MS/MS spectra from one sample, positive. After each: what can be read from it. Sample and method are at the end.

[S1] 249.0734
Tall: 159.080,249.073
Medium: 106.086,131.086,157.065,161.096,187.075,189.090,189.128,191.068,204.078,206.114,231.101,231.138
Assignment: Composition C11H14NaO5+; not identified further. This ion alone may not settle the call. RT = 2.2 min

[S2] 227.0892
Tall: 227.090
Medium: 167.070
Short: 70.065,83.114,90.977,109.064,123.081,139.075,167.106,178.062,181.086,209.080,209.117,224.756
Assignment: Fragments with one fitting formula: 70.065 C4H8N+. Often a marker: 70.065 (proline immonium); isomers are possible. No confident formula. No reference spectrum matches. RT = 1.9 min

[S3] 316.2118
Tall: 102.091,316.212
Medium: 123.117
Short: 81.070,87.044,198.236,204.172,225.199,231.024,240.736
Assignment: Ion C16H30NO5+, likely [M+H]+ of C16H29NO5; structure open. (p = 0.88). RT = 1.7 min.
Fragment ions: m/z 81.070 C6H9+; m/z 87.044 C4H7O2+; m/z 102.091 C5H12NO+; m/z 123.117 C9H15+ (C7H15NO5 lost); m/z 316.212 precursor
Ranked candidates for C16H29NO5 [M+H]+: COC(=O)CCC(=O)OCCN1C(C)(C)CC(O)CC1(C)C: 0.11; CC1(C)CC(OC(=O)CCCC(=O)O)CC(C)(C)N1CCO (in silico): 0.03; COC(=O)CCC(=O)OC1CC(C)(C)N(CCO)C(C)(C)C1 (in silico): 0.03; something else: 0.83

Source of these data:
Sample origin: Homo sapiens
Acquired on: Q Exactive
Preparation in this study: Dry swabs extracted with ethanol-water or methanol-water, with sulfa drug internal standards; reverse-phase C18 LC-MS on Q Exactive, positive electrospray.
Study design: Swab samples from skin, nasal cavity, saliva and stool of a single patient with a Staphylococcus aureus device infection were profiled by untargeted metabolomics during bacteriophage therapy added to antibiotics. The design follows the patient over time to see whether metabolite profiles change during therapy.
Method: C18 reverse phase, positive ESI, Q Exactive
Time: day 34
Extract: ethanol-water (1:1)
Treatment: bacteriophage therapy with antibiotics
Clinical group: Staphylococcus aureus device infection
Material: skin swab
Data set: Bacteriophage
